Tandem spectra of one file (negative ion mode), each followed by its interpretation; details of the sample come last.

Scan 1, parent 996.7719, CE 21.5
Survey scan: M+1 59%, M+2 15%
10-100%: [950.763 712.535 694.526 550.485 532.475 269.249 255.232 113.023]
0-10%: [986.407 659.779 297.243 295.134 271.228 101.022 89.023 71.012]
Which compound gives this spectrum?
Tentatively CCCCCCC=CCCCCCCCCC(O)C(=O)NC(COC1OC(CO)C(O)C(O)C1OC(=O)CCCCCCCCCCCCCCC)C(O)C=CCCCCCCCCCCC or a related isomer (C56H105NO10, [M+HCOO]-). Estimated probability 0.52. Observed at 1412 s.
Ranked candidates for C56H105NO10 [M+HCOO]-: CCCCCCC=CCCCCCCCCC(O)C(=O)NC(COC1OC(CO)C(O)C(O)C1OC(=O)CCCCCCCCCCCCCCC)C(O)C=CCCCCCCCCCCC, p=11% | CCCCCCCCC=CCCCCC(O)C(=O)NC(COC1OC(CO)C(O)C(O)C1OC(=O)CCCCCCCCCCCCCCC)C(O)C=CCCCCCCCCCCCCC, p=11% | other, p=78%
Annotated peaks: 950.763 C56H104NO10- (loss of CH2O2) | 712.535 C40H74NO9- | 694.526 C40H72NO8- | 550.485 C34H64NO4- | 297.243 C18H33O3- | 271.228 C16H31O3- | 255.232 C16H31O2-

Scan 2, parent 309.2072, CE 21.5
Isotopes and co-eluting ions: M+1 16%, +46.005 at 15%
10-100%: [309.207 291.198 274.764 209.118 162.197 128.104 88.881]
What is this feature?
Composition C18H29O4-; not identified further. Observed at 1417 s.

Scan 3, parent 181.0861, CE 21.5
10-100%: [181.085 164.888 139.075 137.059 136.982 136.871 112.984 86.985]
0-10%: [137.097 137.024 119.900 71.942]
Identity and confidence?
Formula: undetermined. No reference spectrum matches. The spectrum may be mixed. Observed at 1477 s.

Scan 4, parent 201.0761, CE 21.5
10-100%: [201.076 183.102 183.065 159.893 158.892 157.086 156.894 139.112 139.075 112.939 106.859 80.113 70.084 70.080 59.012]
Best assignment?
Neutral losses: CO2 to 157.086. Formula: undetermined. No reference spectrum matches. The spectrum may be mixed. Observed at 1489 s.

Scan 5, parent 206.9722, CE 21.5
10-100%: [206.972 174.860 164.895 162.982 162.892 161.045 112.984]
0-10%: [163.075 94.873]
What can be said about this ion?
Likely inorganic or metal-containing ion. Estimated probability 0.80. The spectrum may be mixed. Observed at 1499 s.

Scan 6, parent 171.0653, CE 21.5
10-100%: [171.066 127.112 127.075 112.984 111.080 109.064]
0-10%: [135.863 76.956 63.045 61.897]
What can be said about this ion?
Neutral losses: CO2 to 127.075. Formula: undetermined. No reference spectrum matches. The spectrum may be mixed. Observed at 1555 s.

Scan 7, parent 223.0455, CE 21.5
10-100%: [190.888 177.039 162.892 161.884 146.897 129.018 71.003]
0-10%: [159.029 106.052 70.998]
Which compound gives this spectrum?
Likely inorganic or metal-containing ion. Estimated probability 0.80. The spectrum may be mixed. Observed at 1629 s.

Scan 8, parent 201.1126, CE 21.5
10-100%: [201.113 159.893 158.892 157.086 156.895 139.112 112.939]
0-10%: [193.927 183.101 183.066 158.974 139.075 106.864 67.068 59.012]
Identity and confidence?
Composition C10H17O4-; not identified further. The spectrum may be mixed. Observed at 1679 s.

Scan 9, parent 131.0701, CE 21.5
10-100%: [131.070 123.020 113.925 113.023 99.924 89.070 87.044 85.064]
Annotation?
Neutral losses: CH2O2 to 85.064. Formula: undetermined. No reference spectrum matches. The spectrum may be mixed. Observed at 1687 s.

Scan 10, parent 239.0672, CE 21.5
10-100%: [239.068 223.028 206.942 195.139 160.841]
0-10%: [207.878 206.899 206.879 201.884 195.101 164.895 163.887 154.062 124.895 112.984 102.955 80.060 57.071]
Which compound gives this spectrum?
Formula: undetermined. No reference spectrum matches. The spectrum may be mixed. Observed at 1810 s.

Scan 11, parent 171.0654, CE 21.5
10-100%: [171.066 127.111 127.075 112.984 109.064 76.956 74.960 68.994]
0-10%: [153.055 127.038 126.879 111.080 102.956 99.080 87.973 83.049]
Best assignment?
Neutral losses: CO2 to 127.075. Formula: undetermined. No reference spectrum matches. The spectrum may be mixed. Observed at 1917 s.

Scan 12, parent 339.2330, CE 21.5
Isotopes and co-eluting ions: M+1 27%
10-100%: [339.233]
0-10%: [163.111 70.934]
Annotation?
Composition C23H31O2-; not identified further. This scan alone may not settle the call. Observed at 2010 s.

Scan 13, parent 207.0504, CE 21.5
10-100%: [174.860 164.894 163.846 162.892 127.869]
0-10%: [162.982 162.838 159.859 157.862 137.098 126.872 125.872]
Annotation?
Likely inorganic or metal-containing ion. Estimated probability 0.80. The spectrum may be mixed. Observed at 2025 s.

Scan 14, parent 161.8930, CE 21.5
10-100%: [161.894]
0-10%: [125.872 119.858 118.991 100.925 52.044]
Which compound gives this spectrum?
Likely inorganic or metal-containing ion. Estimated probability 0.65. The spectrum may be mixed. Observed at 2072 s.

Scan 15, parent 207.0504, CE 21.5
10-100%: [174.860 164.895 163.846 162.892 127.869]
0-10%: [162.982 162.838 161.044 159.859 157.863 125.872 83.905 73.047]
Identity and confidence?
Likely inorganic or metal-containing ion. Estimated probability 0.80. The spectrum may be mixed. Observed at 2087 s.

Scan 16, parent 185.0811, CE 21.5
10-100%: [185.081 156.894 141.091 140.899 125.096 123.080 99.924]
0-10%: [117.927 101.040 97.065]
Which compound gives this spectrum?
Neutral losses: CO2 to 141.091. Formula: undetermined. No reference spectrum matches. The spectrum may be mixed. Observed at 2353 s.

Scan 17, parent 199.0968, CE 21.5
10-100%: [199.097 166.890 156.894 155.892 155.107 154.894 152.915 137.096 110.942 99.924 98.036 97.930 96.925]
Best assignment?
Neutral losses: CO2 to 155.107. Formula: undetermined. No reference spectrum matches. The spectrum may be mixed. Observed at 2398 s.

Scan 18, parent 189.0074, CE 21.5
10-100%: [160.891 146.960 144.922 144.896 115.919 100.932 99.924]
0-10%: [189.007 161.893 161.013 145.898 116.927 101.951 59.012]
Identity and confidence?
Likely inorganic or metal-containing ion. Estimated probability 0.80. Observed at 2435 s.

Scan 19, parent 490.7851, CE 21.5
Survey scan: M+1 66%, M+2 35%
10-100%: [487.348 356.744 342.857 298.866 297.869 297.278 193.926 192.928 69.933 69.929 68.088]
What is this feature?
Likely inorganic or metal-containing ion. Estimated probability 0.65. Observed at 2444 s.

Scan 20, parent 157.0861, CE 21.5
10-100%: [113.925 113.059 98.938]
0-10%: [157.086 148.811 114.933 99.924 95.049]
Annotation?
Likely inorganic or metal-containing ion. Estimated probability 0.80. The spectrum may be mixed. Observed at 2459 s.

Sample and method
Species: Solanum lycopersicum
Mass spectrometer: Thermo Q Exactive Plus Orbitrap
Strain: Moneymaker
Treatment: hypoxia (48 h waterlogging)
Extract: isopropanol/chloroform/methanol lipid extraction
Method: C30 reversed phase, negative mode
Material: roots
Sample: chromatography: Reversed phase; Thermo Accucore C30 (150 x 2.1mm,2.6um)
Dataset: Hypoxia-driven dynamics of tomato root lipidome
